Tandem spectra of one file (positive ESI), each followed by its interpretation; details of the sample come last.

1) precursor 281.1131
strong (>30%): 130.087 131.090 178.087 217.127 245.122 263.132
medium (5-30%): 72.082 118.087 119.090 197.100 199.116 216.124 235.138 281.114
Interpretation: Small ions: 130.087 C6H12NO2+, 118.087 C5H12NO2+, 72.082 C4H10N+. Formula: undetermined. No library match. Retention time: 150 s.

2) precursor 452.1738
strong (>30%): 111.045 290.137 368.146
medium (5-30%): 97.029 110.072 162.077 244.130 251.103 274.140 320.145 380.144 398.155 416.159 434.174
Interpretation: Small ions: 111.045 C6H7O2+, 110.072 C5H8N3+, 97.029 C5H5O2+. Often a marker: 110.072 (histidine immonium); isomers are possible. Formula: undetermined. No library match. Retention time: 152 s.

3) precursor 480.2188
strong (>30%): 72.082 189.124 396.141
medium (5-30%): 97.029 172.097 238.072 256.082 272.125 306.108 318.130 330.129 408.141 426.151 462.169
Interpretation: Small ions: 97.029 C5H5O2+, 72.082 C4H10N+. Formula: undetermined. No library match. Retention time: 152 s.

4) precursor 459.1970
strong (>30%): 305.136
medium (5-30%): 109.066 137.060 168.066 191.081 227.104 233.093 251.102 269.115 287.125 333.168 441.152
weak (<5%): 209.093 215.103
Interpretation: Small ions: 109.066 C7H9O+. Formula: undetermined. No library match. Retention time: 154 s.

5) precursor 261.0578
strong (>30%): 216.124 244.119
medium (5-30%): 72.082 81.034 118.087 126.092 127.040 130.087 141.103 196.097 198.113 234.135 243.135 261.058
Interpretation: Small ions: 81.034 C5H5O+. Formula: undetermined. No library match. Retention time: 152 s.

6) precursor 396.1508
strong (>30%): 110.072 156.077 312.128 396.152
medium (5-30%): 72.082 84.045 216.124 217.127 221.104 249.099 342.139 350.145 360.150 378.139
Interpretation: Small ions: 156.077 C6H10N3O2+, 110.072 C5H8N3+, 84.045 C4H6NO+, 72.082 C4H10N+. Often a marker: 110.072 (histidine immonium); isomers are possible. Formula: undetermined. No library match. Retention time: 151 s.

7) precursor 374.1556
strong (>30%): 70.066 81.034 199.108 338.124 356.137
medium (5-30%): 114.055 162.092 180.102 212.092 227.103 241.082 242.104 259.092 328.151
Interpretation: Precursor loses CH2O2 to 328.151. Small ions: 114.055 C5H8NO2+, 81.034 C5H5O+, 70.066 C4H8N+. Often a marker: 70.066 (proline immonium); isomers are possible. Formula: undetermined. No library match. Retention time: 151 s.

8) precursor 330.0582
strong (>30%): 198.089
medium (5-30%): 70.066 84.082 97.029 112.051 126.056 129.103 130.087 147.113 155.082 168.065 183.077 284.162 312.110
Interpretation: Small ions: 130.087 C6H12NO2+, 129.103 C6H13N2O+, 126.056 C6H8NO2+, 112.051 C4H6N3O+, 97.029 C5H5O2+, 84.082 C5H10N+, 70.066 C4H8N+. Formula: undetermined. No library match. Retention time: 153 s.

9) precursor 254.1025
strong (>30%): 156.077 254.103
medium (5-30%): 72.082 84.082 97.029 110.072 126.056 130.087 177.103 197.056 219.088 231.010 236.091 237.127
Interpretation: Tentative composition C12H16NO5+. Retention time: 154 s.

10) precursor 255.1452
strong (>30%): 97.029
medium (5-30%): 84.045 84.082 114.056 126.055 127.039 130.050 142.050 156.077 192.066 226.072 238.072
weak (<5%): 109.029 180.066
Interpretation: Likely formula C11H18N4O3 ([M+H]+, ion C11H19N4O3+). Class: Carboxylic acids and derivatives. Estimated probability 0.83. Retention time: 154 s.
Annotated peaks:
84.045 = C4H6NO+
84.082 = C5H10N+
97.029 = C5H5O2+
109.029 = C6H5O2+
114.056 = C5H8NO2+
126.055 = C6H8NO2+
127.039 = C6H7O3+
130.050 = C5H8NO3+
142.050 = C6H8NO3+
156.077 = C6H10N3O2+

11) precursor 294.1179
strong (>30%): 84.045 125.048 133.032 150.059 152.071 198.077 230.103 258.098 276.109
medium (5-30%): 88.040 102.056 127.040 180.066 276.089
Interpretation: Tentative composition C11H20NO8+. Estimated probability 0.90. Retention time: 153 s.
Structure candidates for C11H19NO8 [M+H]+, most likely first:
CC(=O)NC1C(O)CC(O)(C(=O)O)OC1C(O)C(C)O 0.15
CC(=O)NC1C(O)OC(COC(=O)C(C)O)C(O)C1O 0.10
CC(=O)NC1C(O)CC(O)(C(=O)O)OC1C(O)CCO 0.06
none of these 0.69
Annotated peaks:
84.045 = C4H6NO+
88.040 = C3H6NO2+
102.056 = C4H8NO2+
125.048 = C6H7NO2+•
127.040 = C6H7O3+
152.071 = C8H10NO2+
180.066 = C9H10NO3+
198.077 = C9H12NO4+
230.103 = C10H16NO5+
258.098 = C11H16NO6+
276.109 = C11H18NO7+

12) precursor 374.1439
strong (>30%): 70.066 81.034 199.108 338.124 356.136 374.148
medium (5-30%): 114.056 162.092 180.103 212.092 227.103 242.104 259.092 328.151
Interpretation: Tentative composition C16H24NO9+. A better scan would help confirm this. Estimated probability 0.63. Retention time: 150 s.
Annotated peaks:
70.066 = C4H8N+
81.034 = C5H5O+
114.056 = C5H8NO2+
162.092 = C10H12NO+
180.103 = C10H14NO2+
212.092 = C10H14NO4+
242.104 = C11H16NO5+
338.124 = C16H20NO7+
356.136 = C16H22NO8+
374.148 = C16H24NO9+ (precursor)

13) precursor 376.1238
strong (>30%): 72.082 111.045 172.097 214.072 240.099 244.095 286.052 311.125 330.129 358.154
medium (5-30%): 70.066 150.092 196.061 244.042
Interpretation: Precursor loses C6H10O5 to 214.072, C6H12O6 to 196.061. Small ions: 150.092 C9H12NO+, 111.045 C6H7O2+, 72.082 C4H10N+, 70.066 C4H8N+. Often a marker: 70.066 (proline immonium); isomers are possible. Ranked ion formulas (unconfirmed): C12H24N3NaO7P+ (score 0.21, explains 73%). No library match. Retention time: 153 s.

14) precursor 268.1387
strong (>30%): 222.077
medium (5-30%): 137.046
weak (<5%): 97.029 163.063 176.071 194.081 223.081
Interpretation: Tentative composition C10H22NO7+. Another ion of the same compound would help confirm this. Some main peaks are unassigned, so the spectrum may be mixed. Retention time: 153 s.

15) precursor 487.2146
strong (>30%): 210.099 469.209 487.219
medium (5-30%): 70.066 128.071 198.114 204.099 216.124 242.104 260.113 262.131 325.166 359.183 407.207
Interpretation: Small ions: 128.071 C6H10NO2+, 70.066 C4H8N+. Often a marker: 70.066 (proline immonium); isomers are possible. Formula: undetermined. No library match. Retention time: 150 s.

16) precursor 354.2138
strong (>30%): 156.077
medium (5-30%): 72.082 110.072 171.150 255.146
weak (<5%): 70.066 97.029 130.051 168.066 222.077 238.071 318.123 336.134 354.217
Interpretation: Tentatively CC(C)C(N)C(=O)NC(C(=O)NC(Cc1cnc[nH]1)C(=O)O)C(C)C or a related isomer (C16H27N5O4, [M+H]+). Class: Polypeptides. Estimated probability 0.52. Retention time: 153 s.
Structure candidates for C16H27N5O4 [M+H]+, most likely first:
CC(C)C(N)C(=O)NC(C(=O)NC(Cc1cnc[nH]1)C(=O)O)C(C)C 0.25
none of these 0.75
Annotated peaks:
72.082 = C4H10N+
110.072 = C5H8N3+
156.077 = C6H10N3O2+
171.150 = C9H19N2O+
255.146 = C11H19N4O3+
354.217 = C16H28N5O4+ (precursor)

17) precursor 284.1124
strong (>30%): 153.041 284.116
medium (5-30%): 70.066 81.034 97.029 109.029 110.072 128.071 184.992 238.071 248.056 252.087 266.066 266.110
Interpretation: Precursor loses CH4O to 252.087, C2H6O to 238.071, C8H13NO5 to 81.034. Small ions: 128.071 C6H10NO2+, 110.072 C5H8N3+, 109.029 C6H5O2+, 97.029 C5H5O2+, 81.034 C5H5O+, 70.066 C4H8N+. Often a marker: 110.072 (histidine immonium), 70.066 (proline immonium); isomers are possible. Formula: undetermined. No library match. Retention time: 151 s.

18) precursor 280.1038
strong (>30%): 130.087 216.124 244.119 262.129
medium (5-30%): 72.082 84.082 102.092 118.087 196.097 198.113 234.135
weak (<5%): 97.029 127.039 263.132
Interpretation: Small ions: 130.087 C6H12NO2+, 118.087 C5H12NO2+, 102.092 C5H12NO+, 84.082 C5H10N+, 72.082 C4H10N+. Formula: undetermined. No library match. Retention time: 152 s.

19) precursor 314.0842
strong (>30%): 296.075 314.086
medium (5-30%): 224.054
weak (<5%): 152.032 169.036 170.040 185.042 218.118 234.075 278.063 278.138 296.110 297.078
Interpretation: Tentatively N-Fructosyl pyroglutamate, O=C(O)C1CCC(=O)N1CC1(O)OC(CO)C(O)C1O or a related isomer (C11H17NO8, [M+Na]+). Estimated probability 0.54. Retention time: 153 s.
Structure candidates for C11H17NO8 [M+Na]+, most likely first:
N-Fructosyl pyroglutamate, O=C(O)C1CCC(=O)N1CC1(O)OC(CO)C(O)C1O 0.18
O=C(O)C1CCC(=O)N1CC1(O)OCC(O)C(O)C1O 0.09
none of these 0.73
Annotated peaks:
152.032 = C5H7NNaO3+
185.042 = C6H10NaO5+
224.054 = C8H11NNaO5+
296.075 = C11H15NNaO7+
314.086 = C11H17NNaO8+ (precursor)

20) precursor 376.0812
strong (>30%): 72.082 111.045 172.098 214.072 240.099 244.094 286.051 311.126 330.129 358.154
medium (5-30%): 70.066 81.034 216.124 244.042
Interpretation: Small ions: 172.098 C8H14NO3+, 111.045 C6H7O2+, 81.034 C5H5O+, 72.082 C4H10N+, 70.066 C4H8N+. Often a marker: 70.066 (proline immonium); isomers are possible. Formula: undetermined. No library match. Retention time: 154 s.

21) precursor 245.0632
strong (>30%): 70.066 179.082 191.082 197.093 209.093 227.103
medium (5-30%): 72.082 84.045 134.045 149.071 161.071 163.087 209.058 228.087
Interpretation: Formula: undetermined. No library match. Retention time: 153 s.

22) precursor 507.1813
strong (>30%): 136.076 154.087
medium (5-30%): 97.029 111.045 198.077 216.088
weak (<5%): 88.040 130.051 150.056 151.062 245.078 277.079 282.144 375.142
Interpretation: Small ions: 154.087 C8H12NO2+, 136.076 C8H10NO+, 111.045 C6H7O2+, 97.029 C5H5O2+. Often a marker: 136.076 (tyrosine immonium); isomers are possible. Formula: undetermined. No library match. Retention time: 150 s.

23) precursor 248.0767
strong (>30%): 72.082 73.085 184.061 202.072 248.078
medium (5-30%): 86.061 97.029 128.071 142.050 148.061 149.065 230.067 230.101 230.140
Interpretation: Likely formula C9H13NO7 ([M+H]+, ion C9H14NO7+). Estimated probability 0.83. Retention time: 150 s.
Structure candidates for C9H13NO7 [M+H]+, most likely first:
O=C(O)CC(C(=O)O)N1CC(O)CC1C(=O)O (in silico) 0.12
none of these 0.88
Annotated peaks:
72.082 = C4H10N+
86.061 = C4H8NO+
97.029 = C5H5O2+
128.071 = C6H10NO2+
142.050 = C6H8NO3+
148.061 = C5H10NO4+
184.061 = C8H10NO4+
202.072 = C8H12NO5+
230.067 = C9H12NO6+
248.078 = C9H14NO7+ (precursor)

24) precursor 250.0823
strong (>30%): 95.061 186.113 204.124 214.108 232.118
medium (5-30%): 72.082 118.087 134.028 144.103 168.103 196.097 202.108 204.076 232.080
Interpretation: Small ions: 118.087 C5H12NO2+, 95.061 C5H7N2+, 72.082 C4H10N+. Formula: undetermined. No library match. Retention time: 154 s.

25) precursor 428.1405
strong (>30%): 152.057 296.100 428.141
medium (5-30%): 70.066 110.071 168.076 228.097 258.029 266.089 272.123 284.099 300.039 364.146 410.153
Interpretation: Precursor loses C5H8O4 to 296.100, C6H10O5 to 266.089. Small ions: 110.071 C5H8N3+, 70.066 C4H8N+. Often a marker: 110.071 (histidine immonium), 70.066 (proline immonium); isomers are possible. Formula: undetermined. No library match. Retention time: 151 s.

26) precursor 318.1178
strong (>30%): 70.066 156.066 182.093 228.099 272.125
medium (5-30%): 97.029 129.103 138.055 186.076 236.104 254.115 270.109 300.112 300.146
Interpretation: Precursor loses C5H8O4 to 186.076, C6H10O5 to 156.066, C6H12O6 to 138.055. Small ions: 156.066 C7H10NO3+, 138.055 C7H8NO2+, 129.103 C6H13N2O+, 97.029 C5H5O2+, 70.066 C4H8N+. Often a marker: 70.066 (proline immonium); isomers are possible. Formula: undetermined. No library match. Retention time: 151 s.

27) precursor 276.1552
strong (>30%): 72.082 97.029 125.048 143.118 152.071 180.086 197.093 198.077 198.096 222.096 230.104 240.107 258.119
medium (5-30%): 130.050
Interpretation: Small ions: 143.118 C7H15N2O+, 130.050 C5H8NO3+, 97.029 C5H5O2+, 72.082 C4H10N+. Formula: undetermined. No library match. Retention time: 153 s.

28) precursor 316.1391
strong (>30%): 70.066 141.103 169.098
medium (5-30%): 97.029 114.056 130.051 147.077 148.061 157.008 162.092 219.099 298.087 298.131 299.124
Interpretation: Tentative composition C14H22NO7+. A better scan would help confirm this. Estimated probability 0.79. Retention time: 154 s.
Annotated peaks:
70.066 = C4H8N+
97.029 = C5H5O2+
114.056 = C5H8NO2+
130.051 = C5H8NO3+
148.061 = C5H10NO4+
162.092 = C10H12NO+
298.131 = C14H20NO6+

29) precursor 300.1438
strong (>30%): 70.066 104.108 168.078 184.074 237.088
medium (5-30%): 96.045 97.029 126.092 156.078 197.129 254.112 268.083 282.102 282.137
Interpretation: Small ions: 156.078 C6H10N3O2+, 126.092 C7H12NO+, 104.108 C5H14NO+, 97.029 C5H5O2+, 96.045 C5H6NO+, 70.066 C4H8N+. Often a marker: 104.108 (choline), 70.066 (proline immonium); isomers are possible. Formula: undetermined. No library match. Retention time: 152 s.

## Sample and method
Source given for the study: cereal vinegar sediment (food)
Instrument: Q Exactive HF-X
Material: cereal vinegar sediment
Method: positive mode, HSS T3, Q Exactive HF-X
Extract: 80% methanol
Study: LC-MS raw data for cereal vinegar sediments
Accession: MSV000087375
